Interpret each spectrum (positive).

{"spectrum_id": 1, "prec_mz": 171.1492, "energy": 35, "MZ": [55.0545,72.0342,72.0447,77.0016,81.9685,89.0712,96.9220,112.8961,118.9554,119.0195,159.8943,171.1494], "height": [30,16,100,17,21,56,20,32,17,18,16,30], "annotation": ["C4H7+","","C3H6NO+ loss of C6H13N","","","C3H9N2O+ loss of C6H10","","","","","","precursor"]}
Tentatively 3-Cyclohexyl-1,1-dimethylurea, CN(C)C(=O)NC1CCCCC1 (C9H18N2O, [M+H]+). A better scan would help confirm this. Confidence 0.51. Retention 22.6 min.
Structure candidates for C9H18N2O [M+H]+, most likely first: 3-Cyclohexyl-1,1-dimethylurea, CN(C)C(=O)NC1CCCCC1: 51%; something else: 49%

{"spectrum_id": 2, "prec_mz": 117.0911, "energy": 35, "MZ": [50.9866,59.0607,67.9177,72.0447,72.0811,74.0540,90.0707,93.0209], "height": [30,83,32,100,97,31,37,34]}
Ion formula probably C6H13O2+. Possibly formed in the source. Some main peaks are unassigned, so the spectrum may be mixed. Retention 22.6 min.

{"spectrum_id": 3, "prec_mz": 250.2013, "energy": 35, "MZ": [57.0339,59.0496,60.9593,67.9391,81.0702,115.0759,157.1228,223.0060], "height": [100,39,6,6,6,12,13,7], "annotation": ["C3H5O+","C3H7O+","","","C6H9+","C6H11O2+","C9H17O2+ loss of C3H11NO2",""]}
Ion formula probably C12H28NO4+. Confidence 0.67. Retention 22.6 min.
Structure candidates for C12H24O4 [M+NH4]+, most likely first: C=CCOCC(C)OCC(C)OCC(C)O: 31%; 2-[2-(2-prop-2-enoxypropoxy)propoxy]propan-1-ol, C=CCOC(C)COC(C)COC(C)CO: 5%; something else: 64%

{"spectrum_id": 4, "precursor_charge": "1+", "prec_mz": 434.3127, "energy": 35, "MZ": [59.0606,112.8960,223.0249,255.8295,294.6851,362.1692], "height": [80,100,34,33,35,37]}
Ion formula probably C23H40N5O3+. Another ion of the same compound would help confirm this. Some main peaks are unassigned, so the spectrum may be mixed. Retention 22.7 min.

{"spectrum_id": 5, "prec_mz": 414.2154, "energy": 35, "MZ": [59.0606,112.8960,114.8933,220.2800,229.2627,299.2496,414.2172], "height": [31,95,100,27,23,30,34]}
Ion formula probably C21H33KN3O3+. Another ion of the same compound would help confirm this. Some main peaks are unassigned, so the spectrum may be mixed. The spectrum may be mixed. Retention 22.7 min.

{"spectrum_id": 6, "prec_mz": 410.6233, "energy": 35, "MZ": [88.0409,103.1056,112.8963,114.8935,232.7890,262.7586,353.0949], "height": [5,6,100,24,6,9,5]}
Likely inorganic or metal-containing ion. A better scan would help confirm this. Confidence 0.78. Retention 22.7 min.

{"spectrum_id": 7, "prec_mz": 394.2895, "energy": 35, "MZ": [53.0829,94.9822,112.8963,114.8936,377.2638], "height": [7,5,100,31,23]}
Ion formula probably C21H37N4O3+. The selected precursor is its M+1 isotope peak. The spectrum may be mixed. Retention 22.7 min.

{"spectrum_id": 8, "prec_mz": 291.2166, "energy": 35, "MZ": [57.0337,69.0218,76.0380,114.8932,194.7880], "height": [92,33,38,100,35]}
Ion formula probably C15H31O5+. Some main peaks are unassigned, so the spectrum may be mixed. Retention 22.7 min.

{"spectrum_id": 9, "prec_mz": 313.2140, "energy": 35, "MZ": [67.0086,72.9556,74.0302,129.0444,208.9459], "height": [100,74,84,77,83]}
Composition C16H34KO3+; not identified further. Another ion of the same compound would help confirm this. Some main peaks are unassigned, so the spectrum may be mixed. Retention 22.7 min.

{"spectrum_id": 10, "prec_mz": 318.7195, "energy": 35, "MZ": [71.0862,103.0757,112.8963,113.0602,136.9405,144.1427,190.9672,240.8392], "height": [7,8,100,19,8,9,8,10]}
Likely inorganic or metal-containing ion. Confidence 0.80. The spectrum may be mixed. Retention 22.7 min.

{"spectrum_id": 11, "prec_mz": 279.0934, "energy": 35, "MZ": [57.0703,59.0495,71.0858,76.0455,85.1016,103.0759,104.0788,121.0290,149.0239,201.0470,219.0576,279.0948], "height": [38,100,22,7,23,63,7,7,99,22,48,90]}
Ion formula probably C18H16OP+. The spectrum may be mixed. Retention 22.7 min.

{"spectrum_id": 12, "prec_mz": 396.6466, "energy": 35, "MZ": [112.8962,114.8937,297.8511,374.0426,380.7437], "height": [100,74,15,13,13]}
Likely inorganic or metal-containing ion. Confidence 0.65. Retention 22.7 min.

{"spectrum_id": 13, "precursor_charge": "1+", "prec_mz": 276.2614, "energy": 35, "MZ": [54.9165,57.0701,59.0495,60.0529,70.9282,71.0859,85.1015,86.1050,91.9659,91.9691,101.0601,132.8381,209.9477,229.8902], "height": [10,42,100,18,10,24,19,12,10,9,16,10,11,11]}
C16H35O3+; most likely C16H34O3 as [M+H]+. No structure assigned. The selected precursor is its M+1 isotope peak. Confidence 0.90. Retention 22.7 min.

{"spectrum_id": 14, "precursor_charge": "1+", "prec_mz": 278.2690, "energy": 35, "MZ": [50.9571,57.0703,59.0496,70.9302,71.0860,85.1018,103.0759,121.0864,149.0238,219.0579,236.1512,246.7835,276.2324], "height": [4,41,100,4,36,25,83,17,9,8,4,4,4], "annotation": ["","C4H9+","C3H7O+","","C5H11+","C6H13+","C5H11O2+","C5H13O3+","","","","",""]}
Tentatively 1-[2-(2-methoxyethoxy)ethoxy]decane, CCCCCCCCCCOCCOCCOC or a related isomer (C15H32O3, [M+NH4]+). Class: Organooxygen compounds. Confidence 0.52. Retention 22.7 min.
Structure candidates for C15H32O3 [M+NH4]+, most likely first: 1-[2-(2-methoxyethoxy)ethoxy]decane, CCCCCCCCCCOCCOCCOC: 52%; 2-(1-decoxypropan-2-yloxy)ethanol, CCCCCCCCCCOCC(C)OCCO: 4%; something else: 44%

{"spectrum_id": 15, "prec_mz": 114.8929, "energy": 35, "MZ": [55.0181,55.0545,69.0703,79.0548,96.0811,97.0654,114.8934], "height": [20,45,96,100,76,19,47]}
Not annotated. Retention 22.7 min.

{"spectrum_id": 16, "precursor_charge": "1+", "prec_mz": 193.1434, "energy": 35, "MZ": [52.0725,59.0495,82.9150,102.0698], "height": [5,100,5,5], "annotation": ["","C3H7O+","",""]}
C9H21O4+; most likely C9H20O4 as [M+H]+. No structure assigned. Confidence 0.72. Retention 22.7 min.

{"spectrum_id": 17, "prec_mz": 393.2861, "energy": 35, "MZ": [57.0701,90.9188,112.8962,137.9368,209.1292,218.1298,275.1764,292.2035,293.1865,302.1873,376.2609], "height": [14,4,22,3,9,5,8,8,5,13,100], "annotation": ["C4H9+","","","","C11H17N2O2+","C12H16N3O+","C16H23N2O2+","C16H26N3O2+","C16H25N2O3+","","C21H34N3O3+ loss of NH3"]}
Tentatively CC(C)(C)C(=O)Nc1cc(NC(=O)C(C)(C)C)cc(NC(=O)C(C)(C)C)c1 or a related isomer (C21H33N3O3, [M+NH4]+). Class: Benzene and substituted derivatives. Confidence 0.51. Retention 22.7 min.
Structure candidates for C21H33N3O3 [M+NH4]+, most likely first: CC(C)(C)C(=O)Nc1cc(NC(=O)C(C)(C)C)cc(NC(=O)C(C)(C)C)c1: 43%; something else: 57%

{"spectrum_id": 18, "precursor_charge": "1+", "prec_mz": 251.1853, "energy": 35, "MZ": [57.0337,59.0495,79.9969,83.9447,109.0100,117.0914,183.9902], "height": [20,100,5,5,6,6,5], "annotation": ["C3H5O+","C3H7O+","","","","C6H13O2+",""]}
Tentatively Tetrapropylene glycol, CC(O)COC(C)COC(C)COC(C)CO or a related isomer (C12H26O5, [M+H]+). Class: Organooxygen compounds. Confidence 0.51. Retention 22.7 min.
Structure candidates for C12H26O5 [M+H]+, most likely first: Tetrapropylene glycol, CC(O)COC(C)COC(C)COC(C)CO: 32%; CC(O)COCC(C)OC(C)COCC(C)O: 7%; 1-[2-[2-(2-hydroxypropoxy)propoxy]propoxy]propan-2-ol, CC(O)COCC(C)OCC(C)OCC(C)O: 6%; 3-[3-[3-(3-hydroxypropoxy)propoxy]propoxy]propan-1-ol, OCCCOCCCOCCCOCCCO: 4%; something else: 51%

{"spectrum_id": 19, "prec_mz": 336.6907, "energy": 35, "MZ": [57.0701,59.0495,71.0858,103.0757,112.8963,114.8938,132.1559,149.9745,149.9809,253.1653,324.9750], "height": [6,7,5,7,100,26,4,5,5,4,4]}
Likely inorganic or metal-containing ion. Confidence 0.80. Retention 22.7 min.

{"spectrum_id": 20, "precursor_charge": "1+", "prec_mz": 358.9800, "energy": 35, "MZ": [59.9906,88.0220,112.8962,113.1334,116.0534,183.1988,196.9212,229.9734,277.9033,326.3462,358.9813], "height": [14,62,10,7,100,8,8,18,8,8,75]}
Probably not a sample metabolite as such: aluminium adduct ion, AlC15H8O7S+. Confidence 0.62. Retention 22.7 min.

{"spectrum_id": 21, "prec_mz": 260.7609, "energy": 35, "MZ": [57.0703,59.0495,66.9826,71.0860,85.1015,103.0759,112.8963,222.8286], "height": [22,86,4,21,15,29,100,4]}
Unassigned. The spectrum may be mixed. Retention 22.7 min.

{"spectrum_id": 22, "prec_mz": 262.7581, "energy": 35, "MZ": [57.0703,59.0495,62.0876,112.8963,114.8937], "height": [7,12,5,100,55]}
Unknown. Retention 22.7 min.

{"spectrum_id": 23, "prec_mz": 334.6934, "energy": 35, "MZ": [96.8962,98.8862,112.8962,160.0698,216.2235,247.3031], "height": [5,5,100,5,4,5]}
Likely inorganic or metal-containing ion. Confidence 0.65. Retention 22.7 min.

{"spectrum_id": 24, "precursor_charge": "1+", "prec_mz": 171.1492, "energy": 35, "MZ": [55.0546,72.0448,83.0859,89.0713,112.8962,117.0031,127.9031,145.8679,171.1495], "height": [21,100,35,56,39,16,17,18,52], "annotation": ["C4H7+","C3H6NO+ loss of C6H13N","C6H11+ loss of C3H8N2O","C3H9N2O+ loss of C6H10","","","","","precursor"]}
Tentatively 3-Cyclohexyl-1,1-dimethylurea, CN(C)C(=O)NC1CCCCC1 (C9H18N2O, [M+H]+). Confidence 0.59. Retention 22.7 min.
Structure candidates for C9H18N2O [M+H]+, most likely first: 3-Cyclohexyl-1,1-dimethylurea, CN(C)C(=O)NC1CCCCC1: 59%; N,N,4,4,6-pentamethyl-5,6-dihydro-1,3-oxazin-2-amine, CC1CC(C)(C)N=C(N(C)C)O1: 5%; something else: 36%

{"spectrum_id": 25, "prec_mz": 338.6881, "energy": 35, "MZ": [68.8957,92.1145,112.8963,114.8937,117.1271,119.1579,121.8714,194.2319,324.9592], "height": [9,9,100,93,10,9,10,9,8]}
Likely inorganic or metal-containing ion. Confidence 0.65. Retention 22.7 min.

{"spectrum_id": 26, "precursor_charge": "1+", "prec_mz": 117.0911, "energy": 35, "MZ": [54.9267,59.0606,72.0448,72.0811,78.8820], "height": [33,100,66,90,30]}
Composition C6H13O2+; not identified further. Possibly formed in the source. Some main peaks are unassigned, so the spectrum may be mixed. Retention 22.7 min.

{"spectrum_id": 27, "prec_mz": 250.2013, "energy": 35, "MZ": [50.0243,57.0339,59.0494,62.9550,68.9301,81.0703,81.0891,83.9835,106.9625,114.8939,157.1229,183.1569,218.1997], "height": [5,100,25,6,5,7,5,6,5,6,12,5,5], "annotation": ["","C3H5O+","C3H7O+","","","C6H9+","","","","","C9H17O2+ loss of C3H11NO2","",""]}
C12H28NO4+; most likely C12H24O4 as [M+NH4]+. No structure assigned. Confidence 0.79. Retention 22.7 min.
Structure candidates for C12H24O4 [M+NH4]+, most likely first: C=CCOCC(C)OCC(C)OCC(C)O: 25%; 2-[2-(2-prop-2-enoxypropoxy)propoxy]propan-1-ol, C=CCOC(C)COC(C)COC(C)CO: 10%; something else: 65%

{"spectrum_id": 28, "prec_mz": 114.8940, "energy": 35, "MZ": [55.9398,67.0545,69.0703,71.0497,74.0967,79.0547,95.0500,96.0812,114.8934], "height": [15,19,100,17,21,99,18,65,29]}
No confident match or formula. Retention 22.7 min.

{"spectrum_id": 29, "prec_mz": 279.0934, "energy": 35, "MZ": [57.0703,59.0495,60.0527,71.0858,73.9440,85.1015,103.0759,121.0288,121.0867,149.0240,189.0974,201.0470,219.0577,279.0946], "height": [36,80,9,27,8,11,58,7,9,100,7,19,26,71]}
Ion formula probably C18H16OP+. The spectrum may be mixed. Retention 22.7 min.

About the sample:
Sample origin: Vibrio cholerae
Instrument: Thermo Fusion Orbitrap
Sample: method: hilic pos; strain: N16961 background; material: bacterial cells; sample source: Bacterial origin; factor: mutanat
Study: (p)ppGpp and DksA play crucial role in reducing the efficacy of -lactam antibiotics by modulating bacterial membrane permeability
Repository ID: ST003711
